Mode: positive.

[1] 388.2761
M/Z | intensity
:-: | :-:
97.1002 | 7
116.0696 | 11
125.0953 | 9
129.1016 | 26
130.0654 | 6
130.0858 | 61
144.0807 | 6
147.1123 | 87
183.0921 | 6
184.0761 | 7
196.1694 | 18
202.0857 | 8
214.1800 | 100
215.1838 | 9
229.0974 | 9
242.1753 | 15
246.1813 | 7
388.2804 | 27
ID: Ion C19H38N3O5+, likely [M+H]+ of C19H37N3O5; structure open. RT 332 s.
Fragment ions: 97.1002: C7H13+; 116.0696: C5H10NO2+; 125.0953: C8H13O+; 129.1016: C6H13N2O+; 130.0654: C9H8N+; 130.0858: C6H12NO2+; 144.0807: C10H10N+; 147.1123: C6H15N2O2+; 183.0921: C12H11N2+; 184.0761: C12H10NO+; 196.1694: C12H22NO+; 202.0857: C12H12NO2+; 214.1800: C12H24NO2+; 242.1753: C13H24NO3+; 388.2804: precursor
Possible structures for C19H37N3O5 [M+H]+ (probability): CCCCCC(O)CC(=O)NC(C(=O)NC(CCCCN)C(=O)O)C(C)C (in silico), p=20%; none of these, p=80%

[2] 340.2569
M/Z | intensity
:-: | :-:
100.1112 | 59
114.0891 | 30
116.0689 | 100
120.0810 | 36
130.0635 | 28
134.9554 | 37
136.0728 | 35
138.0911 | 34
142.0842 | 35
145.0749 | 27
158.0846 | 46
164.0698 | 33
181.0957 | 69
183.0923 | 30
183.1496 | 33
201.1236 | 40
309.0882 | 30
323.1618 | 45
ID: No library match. Ranked ion formulas (unconfirmed): C18H34N3O3+ 0.25. Low-mass fragments fit 116.0689 C5H10NO2+, 100.1112 C6H14N+. RT 333 s.

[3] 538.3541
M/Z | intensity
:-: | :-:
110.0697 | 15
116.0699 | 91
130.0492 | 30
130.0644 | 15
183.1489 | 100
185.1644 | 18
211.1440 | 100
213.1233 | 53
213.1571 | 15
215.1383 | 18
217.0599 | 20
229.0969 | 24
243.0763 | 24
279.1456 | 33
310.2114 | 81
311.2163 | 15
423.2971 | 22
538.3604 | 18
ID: Ion C27H48N5O6+, likely [M+H]+ of C27H47N5O6; structure open. This scan alone may not settle the call. RT 333 s.
Fragment ions: 110.0697: C5H8N3+; 116.0699: C5H10NO2+; 130.0492: C5H8NO3+; 130.0644: C9H8N+; 183.1489: C10H19N2O+; 185.1644: C10H21N2O+; 211.1440: C11H19N2O2+; 213.1233: C10H17N2O3+; 215.1383: C10H19N2O3+; 217.0599: C11H9N2O3+; 229.0969: C13H13N2O2+; 310.2114: C16H28N3O3+; 538.3604: precursor

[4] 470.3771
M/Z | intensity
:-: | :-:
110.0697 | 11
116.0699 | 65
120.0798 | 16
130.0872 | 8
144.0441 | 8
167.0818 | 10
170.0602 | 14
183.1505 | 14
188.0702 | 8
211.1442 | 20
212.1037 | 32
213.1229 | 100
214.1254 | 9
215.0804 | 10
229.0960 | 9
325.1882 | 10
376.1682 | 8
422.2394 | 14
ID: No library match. No confident formula. Low-mass fragments fit 130.0872 C6H12NO2+, 116.0699 C5H10NO2+. RT 334 s.

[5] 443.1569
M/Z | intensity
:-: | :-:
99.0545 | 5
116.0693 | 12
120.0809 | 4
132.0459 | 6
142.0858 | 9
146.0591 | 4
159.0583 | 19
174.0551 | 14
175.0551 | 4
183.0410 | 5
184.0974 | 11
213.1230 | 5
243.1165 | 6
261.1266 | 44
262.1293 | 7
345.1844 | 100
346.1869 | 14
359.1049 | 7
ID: Ion C16H32N2O8PS+, likely [M+H]+ of C16H31N2O8PS; structure open. Class: Carboxylic acids and derivatives. RT 335 s.
Fragment ions: 99.0545: C4H7N2O+; 116.0693: C5H10NO2+; 120.0809: C8H10N+; 132.0459: C5H10NOS+; 142.0858: C7H12NO2+; 146.0591: C9H8NO+; 159.0583: C6H11N2OS+; 174.0551: C10H8NO2+; 184.0974: C9H14NO3+; 345.1844: C16H29N2O4S+
Possible structures for C16H31N2O8PS [M+H]+ (probability): CCCCC(=O)SCCNC(=O)CCNC(=O)C(O)C(C)(C)COP(=O)(O)O (in silico), p=13%; CC(C)CC(=O)SCCNC(=O)CCNC(=O)C(O)C(C)(C)COP(=O)(O)O (in silico), p=6%; none of these, p=81%

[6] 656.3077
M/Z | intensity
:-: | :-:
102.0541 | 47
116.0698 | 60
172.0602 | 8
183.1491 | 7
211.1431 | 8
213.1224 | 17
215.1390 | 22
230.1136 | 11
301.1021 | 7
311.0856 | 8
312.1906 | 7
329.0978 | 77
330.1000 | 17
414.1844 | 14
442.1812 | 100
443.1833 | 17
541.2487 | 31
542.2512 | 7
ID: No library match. No confident formula. Low-mass fragments fit 116.0698 C5H10NO2+, 102.0541 C4H8NO2+. RT 336 s.

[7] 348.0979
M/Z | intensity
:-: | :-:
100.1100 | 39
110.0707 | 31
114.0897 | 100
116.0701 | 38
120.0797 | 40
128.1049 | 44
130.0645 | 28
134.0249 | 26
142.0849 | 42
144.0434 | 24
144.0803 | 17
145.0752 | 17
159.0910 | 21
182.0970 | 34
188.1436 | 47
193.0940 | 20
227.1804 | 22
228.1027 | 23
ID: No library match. Ranked ion formulas (unconfirmed): C16H18N3O4S+ 0.52. If right, neutral C16H17N3O4S, [M+H]+. Assuming C16H18N3O4S+: peaks explained: 193.0940 C10H13N2O2+, 188.1436 C13H18N+, 159.0910 C10H11N2+, 145.0752 C9H9N2+, 144.0803 C10H10N+, 144.0434 C9H6NO+, 142.0849 C7H12NO2+, 134.0249 C4H8NO2S+, 130.0645 C9H8N+, 120.0797 C8H10N+, 116.0701 C5H10NO2+, 114.0897 C6H12NO+, 110.0707 C5H8N3+. RT 337 s.

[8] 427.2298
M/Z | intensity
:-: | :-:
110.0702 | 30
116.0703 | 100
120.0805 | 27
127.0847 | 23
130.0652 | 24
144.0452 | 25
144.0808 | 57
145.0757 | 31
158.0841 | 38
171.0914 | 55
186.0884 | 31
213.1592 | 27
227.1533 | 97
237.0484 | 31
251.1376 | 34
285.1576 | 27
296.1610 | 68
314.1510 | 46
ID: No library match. No confident formula. Low-mass fragments fit 116.0703 C5H10NO2+. RT 338 s.

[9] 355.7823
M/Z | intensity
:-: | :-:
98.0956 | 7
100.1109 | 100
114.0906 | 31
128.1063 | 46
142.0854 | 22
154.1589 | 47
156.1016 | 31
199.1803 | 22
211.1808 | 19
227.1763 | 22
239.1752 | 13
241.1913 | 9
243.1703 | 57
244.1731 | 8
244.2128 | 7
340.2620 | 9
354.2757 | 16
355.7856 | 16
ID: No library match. No confident formula. Low-mass fragments fit 154.1589 C10H20N+, 100.1109 C6H14N+, 98.0956 C6H12N+. RT 340 s.

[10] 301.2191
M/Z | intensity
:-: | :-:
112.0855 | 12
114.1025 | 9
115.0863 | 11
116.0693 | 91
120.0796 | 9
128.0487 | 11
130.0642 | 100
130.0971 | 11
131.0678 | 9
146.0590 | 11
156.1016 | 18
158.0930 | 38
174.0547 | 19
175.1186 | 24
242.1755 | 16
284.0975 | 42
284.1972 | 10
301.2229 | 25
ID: Ion formula probably C14H29N4O3+. This scan alone may not settle the call. RT 340 s.
Fragment ions: 112.0855: C5H10N3+; 114.1025: C5H12N3+; 115.0863: C5H11N2O+; 116.0693: C5H10NO2+; 120.0796: C8H10N+; 128.0487: C9H6N+; 130.0642: C9H8N+; 130.0971: C5H12N3O+; 146.0590: C9H8NO+; 156.1016: C8H14NO2+; 175.1186: C6H15N4O2+; 242.1755: C13H24NO3+; 284.1972: C14H26N3O3+; 301.2229: precursor

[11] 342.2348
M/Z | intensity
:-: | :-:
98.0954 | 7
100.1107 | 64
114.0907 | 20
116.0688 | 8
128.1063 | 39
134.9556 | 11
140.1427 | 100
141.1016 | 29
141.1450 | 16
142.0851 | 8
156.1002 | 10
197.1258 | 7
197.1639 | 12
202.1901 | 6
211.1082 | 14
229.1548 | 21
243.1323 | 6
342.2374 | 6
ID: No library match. Ranked ion formulas (unconfirmed): C17H32N3O4+ 0.15. Low-mass fragments fit 140.1427 C9H18N+, 116.0688 C5H10NO2+, 100.1107 C6H14N+, 98.0954 C6H12N+. RT 341 s.

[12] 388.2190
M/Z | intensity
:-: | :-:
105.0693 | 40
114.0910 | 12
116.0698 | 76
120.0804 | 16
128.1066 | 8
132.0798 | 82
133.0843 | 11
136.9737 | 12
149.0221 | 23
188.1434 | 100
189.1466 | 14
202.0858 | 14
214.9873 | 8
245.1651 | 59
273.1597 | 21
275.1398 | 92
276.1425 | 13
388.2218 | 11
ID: Ion C21H30N3O4+, likely [M+H]+ of C21H29N3O4; structure open. RT 344 s.
Fragment ions: 105.0693: C8H9+; 114.0910: C6H12NO+; 116.0698: C5H10NO2+; 120.0804: C8H10N+; 128.1066: C7H14NO+; 132.0798: C9H10N+; 149.0221: C8H5O3+; 188.1434: C13H18N+; 202.0858: C12H12NO2+; 245.1651: C15H21N2O+; 273.1597: C16H21N2O2+; 388.2218: precursor

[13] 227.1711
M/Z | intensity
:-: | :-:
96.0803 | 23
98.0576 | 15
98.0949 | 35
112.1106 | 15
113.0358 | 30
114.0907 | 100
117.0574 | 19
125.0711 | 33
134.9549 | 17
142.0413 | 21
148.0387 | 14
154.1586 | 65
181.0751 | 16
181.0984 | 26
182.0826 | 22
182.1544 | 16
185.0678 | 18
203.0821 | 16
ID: Composition C12H23N2O2+; not identified further. Class: Carboxylic acids and derivatives. This scan alone may not settle the call. RT 348 s.
Fragment ions: 96.0803: C6H10N+; 98.0576: C5H8NO+; 98.0949: C6H12N+; 112.1106: C7H14N+; 113.0358: C4H5N2O2+; 114.0907: C6H12NO+; 125.0711: C6H9N2O+; 154.1586: C10H20N+; 182.1544: C11H20NO+

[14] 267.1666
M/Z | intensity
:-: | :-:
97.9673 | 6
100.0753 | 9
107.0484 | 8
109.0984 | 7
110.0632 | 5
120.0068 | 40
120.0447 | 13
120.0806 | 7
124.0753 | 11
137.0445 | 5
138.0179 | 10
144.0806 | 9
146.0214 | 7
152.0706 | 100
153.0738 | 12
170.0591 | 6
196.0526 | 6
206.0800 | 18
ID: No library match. Ranked ion formulas (unconfirmed): C14H23N2O3+ 0.12. RT 350 s.

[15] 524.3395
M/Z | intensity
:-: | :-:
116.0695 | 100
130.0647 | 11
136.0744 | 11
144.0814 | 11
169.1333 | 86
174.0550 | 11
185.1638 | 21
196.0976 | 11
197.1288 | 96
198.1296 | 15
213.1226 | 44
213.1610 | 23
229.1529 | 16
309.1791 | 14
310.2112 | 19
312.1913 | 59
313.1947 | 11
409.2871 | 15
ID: [M+H]+ of C26H45N5O6; a weak lead is CC(C)CC(NC(=O)C(NC(=O)C1CCCN1C(=O)C(N)C(C)C)C(C)C)C(=O)N1CCCC1C(=O)O or something close to it. Class: Polypeptides. RT 350 s.
Fragment ions: 116.0695: C5H10NO2+; 130.0647: C9H8N+; 136.0744: C8H10NO+; 144.0814: C10H10N+; 169.1333: C9H17N2O+; 174.0550: C10H8NO2+; 185.1638: C10H21N2O+; 196.0976: C10H14NO3+; 197.1288: C10H17N2O2+; 213.1226: C10H17N2O3+; 229.1529: C11H21N2O3+; 309.1791: C16H25N2O4+; 310.2112: C16H28N3O3+; 312.1913: C15H26N3O4+

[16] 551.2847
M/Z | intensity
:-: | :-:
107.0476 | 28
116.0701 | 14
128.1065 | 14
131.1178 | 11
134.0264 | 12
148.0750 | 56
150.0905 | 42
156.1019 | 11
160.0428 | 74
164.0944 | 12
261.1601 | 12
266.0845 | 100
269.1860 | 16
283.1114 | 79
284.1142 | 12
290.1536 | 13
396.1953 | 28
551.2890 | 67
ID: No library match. Ranked ion formulas (unconfirmed): C33H40N2NaO4+ 0.50. Low-mass fragments fit 116.0701 C5H10NO2+. RT 352 s.

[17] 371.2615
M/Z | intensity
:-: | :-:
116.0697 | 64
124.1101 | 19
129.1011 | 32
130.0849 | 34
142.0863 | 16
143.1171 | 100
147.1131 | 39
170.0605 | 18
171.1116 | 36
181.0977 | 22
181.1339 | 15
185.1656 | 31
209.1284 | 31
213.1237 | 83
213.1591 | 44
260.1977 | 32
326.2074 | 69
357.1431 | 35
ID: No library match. Ranked ion formulas (unconfirmed): C18H35N4O4+ 0.13. Low-mass fragments fit 116.0697 C5H10NO2+. RT 354 s.

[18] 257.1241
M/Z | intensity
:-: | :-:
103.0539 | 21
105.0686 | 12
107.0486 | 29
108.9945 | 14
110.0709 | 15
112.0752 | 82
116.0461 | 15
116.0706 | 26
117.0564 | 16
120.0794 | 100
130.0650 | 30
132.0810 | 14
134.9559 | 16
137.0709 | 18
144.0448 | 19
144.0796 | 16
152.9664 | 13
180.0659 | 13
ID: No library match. Ranked ion formulas (unconfirmed): C15H17N2O2+ 0.44. Low-mass fragments fit 116.0706 C5H10NO2+. RT 355 s.

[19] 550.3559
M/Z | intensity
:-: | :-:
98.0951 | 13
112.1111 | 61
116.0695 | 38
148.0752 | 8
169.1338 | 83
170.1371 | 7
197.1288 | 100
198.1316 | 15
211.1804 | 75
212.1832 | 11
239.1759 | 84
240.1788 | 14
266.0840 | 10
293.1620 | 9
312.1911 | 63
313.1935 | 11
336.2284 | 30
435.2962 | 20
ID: Ion C28H48N5O6+, likely [M+H]+ of C28H47N5O6; structure open. This scan alone may not settle the call. RT 357 s.
Fragment ions: 98.0951: C6H12N+; 112.1111: C7H14N+; 116.0695: C5H10NO2+; 148.0752: C9H10NO+; 169.1338: C9H17N2O+; 197.1288: C10H17N2O2+; 211.1804: C12H23N2O+; 266.0840: C10H12N5O4+; 336.2284: C18H30N3O3+; 435.2962: C23H39N4O4+

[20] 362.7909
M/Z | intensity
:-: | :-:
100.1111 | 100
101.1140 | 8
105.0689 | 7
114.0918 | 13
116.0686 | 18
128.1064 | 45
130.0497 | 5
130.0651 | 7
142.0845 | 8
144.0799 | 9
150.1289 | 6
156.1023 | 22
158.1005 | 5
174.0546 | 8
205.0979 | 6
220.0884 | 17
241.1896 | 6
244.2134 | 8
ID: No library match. No confident formula. Low-mass fragments fit 116.0686 C5H10NO2+, 100.1111 C6H14N+. RT 358 s.

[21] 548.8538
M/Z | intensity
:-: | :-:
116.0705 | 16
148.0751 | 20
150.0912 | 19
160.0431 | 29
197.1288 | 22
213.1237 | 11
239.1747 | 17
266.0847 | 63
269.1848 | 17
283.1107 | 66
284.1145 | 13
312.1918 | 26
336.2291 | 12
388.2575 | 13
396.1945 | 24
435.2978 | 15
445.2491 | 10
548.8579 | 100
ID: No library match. No confident formula. Low-mass fragments fit 116.0705 C5H10NO2+. RT 360 s.

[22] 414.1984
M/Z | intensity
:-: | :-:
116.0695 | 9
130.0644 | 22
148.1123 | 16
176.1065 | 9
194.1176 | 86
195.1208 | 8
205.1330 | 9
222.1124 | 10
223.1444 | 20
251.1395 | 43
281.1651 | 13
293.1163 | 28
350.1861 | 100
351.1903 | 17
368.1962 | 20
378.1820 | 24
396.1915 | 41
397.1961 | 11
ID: Ion formula probably C22H28N3O5+. RT 362 s.
Fragment ions: 116.0695: C5H10NO2+; 130.0644: C9H8N+; 148.1123: C10H14N+; 176.1065: C11H14NO+; 194.1176: C11H16NO2+; 205.1330: C12H17N2O+; 222.1124: C12H16NO3+; 281.1651: C18H21N2O+; 293.1163: C19H17O3+; 350.1861: C21H24N3O2+; 368.1962: C21H26N3O3+; 378.1820: C22H24N3O3+; 396.1915: C22H26N3O4+

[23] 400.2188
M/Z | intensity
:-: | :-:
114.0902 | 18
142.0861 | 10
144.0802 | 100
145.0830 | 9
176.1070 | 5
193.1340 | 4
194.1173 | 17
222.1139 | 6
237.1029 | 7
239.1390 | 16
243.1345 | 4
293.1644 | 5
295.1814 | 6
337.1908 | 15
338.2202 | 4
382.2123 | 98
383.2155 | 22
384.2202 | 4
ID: Ion C22H30N3O4+, likely [M+H]+ of C22H29N3O4; structure open. RT 364 s.
Fragment ions: 114.0902: C6H12NO+; 142.0861: C7H12NO2+; 144.0802: C10H10N+; 176.1070: C11H14NO+; 193.1340: C11H17N2O+; 194.1173: C11H16NO2+; 237.1029: C15H13N2O+; 293.1644: C19H21N2O+; 295.1814: C19H23N2O+; 337.1908: C21H25N2O2+; 382.2123: C22H28N3O3+

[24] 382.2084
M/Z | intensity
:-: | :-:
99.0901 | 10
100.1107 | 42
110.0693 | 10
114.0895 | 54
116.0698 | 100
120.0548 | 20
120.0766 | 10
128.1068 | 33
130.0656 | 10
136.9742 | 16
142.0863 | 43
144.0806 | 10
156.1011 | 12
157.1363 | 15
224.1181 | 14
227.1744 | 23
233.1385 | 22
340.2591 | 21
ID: Ion formula probably C22H28N3O3+. Another ion of the same compound would help confirm this. RT 365 s.
Fragment ions: 99.0901: C5H11N2+; 100.1107: C6H14N+; 110.0693: C5H8N3+; 114.0895: C6H12NO+; 116.0698: C5H10NO2+; 120.0548: C6H6N3+; 120.0766: C3H10N3O2+; 128.1068: C7H14NO+; 130.0656: C9H8N+; 142.0863: C7H12NO2+; 144.0806: C10H10N+; 156.1011: C8H14NO2+; 224.1181: C14H14N3+; 227.1744: C12H23N2O2+

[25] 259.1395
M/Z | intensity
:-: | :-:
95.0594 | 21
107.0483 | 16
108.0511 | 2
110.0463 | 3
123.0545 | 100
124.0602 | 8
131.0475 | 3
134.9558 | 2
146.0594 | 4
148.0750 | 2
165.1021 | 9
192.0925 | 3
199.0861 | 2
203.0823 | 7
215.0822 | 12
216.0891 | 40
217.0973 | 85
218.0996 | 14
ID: [M+H]+ of C15H18N2O2; best candidate, uncertain: lumizinone A, CC(C)Cc1ncc(Cc2ccc(O)cc2)[nH]c1=O. This scan alone may not settle the call. RT 368 s.
Fragment ions: 95.0594: C5H7N2+; 107.0483: C7H7O+; 123.0545: C6H7N2O+; 146.0594: C9H8NO+; 165.1021: C9H13N2O+; 203.0823: C11H11N2O2+; 215.0822: C12H11N2O2+; 217.0973: C12H13N2O2+
Possible structures for C15H18N2O2 [M+H]+ (probability): lumizinone A, CC(C)Cc1ncc(Cc2ccc(O)cc2)[nH]c1=O, p=58%; none of these, p=42%

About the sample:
Organism: Photorhabdus or Xenorhabdus
Acquired on: impact
Preparation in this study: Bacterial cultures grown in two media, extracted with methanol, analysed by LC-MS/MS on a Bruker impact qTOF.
Material: bacterial culture extract
Extract: methanol
Method: Bruker impact qTOF LC-MS/MS
Title: PhotoXeno Thai screen
